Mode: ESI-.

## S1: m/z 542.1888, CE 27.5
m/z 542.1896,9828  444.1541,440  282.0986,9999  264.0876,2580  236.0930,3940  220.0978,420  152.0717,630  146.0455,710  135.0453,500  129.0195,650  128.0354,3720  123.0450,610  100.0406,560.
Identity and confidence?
Candidate ion formulas, none certain: C24H32NO13-, score 0.82. If C24H32NO13-: fragments: 282.0986 C13H16NO6-, 264.0876 C13H14NO5-, 236.0930 C12H14NO4-, 220.0978 C12H14NO3-, 152.0717 C8H10NO2-, 146.0455 C5H8NO4-, 135.0453 C8H7O2-, 129.0195 C5H5O4-, 128.0354 C5H6NO3-, 123.0450 C7H7O2-, 100.0406 C4H6NO2-. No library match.

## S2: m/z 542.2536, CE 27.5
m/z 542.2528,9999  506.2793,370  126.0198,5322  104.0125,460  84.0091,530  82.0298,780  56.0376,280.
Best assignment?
Low-mass fragments fit 126.0198 C5H4NO3-, 84.0091 C3H2NO2-, 82.0298 C4H4NO-. No confident formula. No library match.

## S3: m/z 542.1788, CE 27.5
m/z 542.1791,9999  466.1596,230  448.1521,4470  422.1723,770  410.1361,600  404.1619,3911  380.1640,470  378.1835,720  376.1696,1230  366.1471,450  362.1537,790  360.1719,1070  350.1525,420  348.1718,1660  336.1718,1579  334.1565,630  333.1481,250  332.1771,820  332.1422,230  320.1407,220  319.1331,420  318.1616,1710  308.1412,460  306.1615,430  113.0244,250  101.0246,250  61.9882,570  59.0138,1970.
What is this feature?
Neutral losses: C5H8O4 to 410.1361, C6H8O6 to 366.1471. Candidate ion formulas, none certain: C24H33NO11P-, score 0.66. If C24H33NO11P-: fragment formulas: 448.1521 C22H27NO7P-, 410.1361 C19H25NO7P-, 404.1619 C21H27NO5P-, 380.1640 C19H27NO5P-, 378.1835 C20H29NO4P-, 376.1696 C20H27NO4P-, 366.1471 C18H25NO5P-, 362.1537 C19H25NO4P-, 350.1525 C18H25NO4P-, 333.1481 C15H26O6P-, 332.1422 C18H23NO3P-, 308.1412 C16H23NO3P-, 113.0244 C5H5O3-, 101.0246 C4H5O3-, 59.0138 C2H3O2-. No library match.

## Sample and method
Organism listed for the study: Coptis chinensis
Mass spectrometer: Q Exactive
Study: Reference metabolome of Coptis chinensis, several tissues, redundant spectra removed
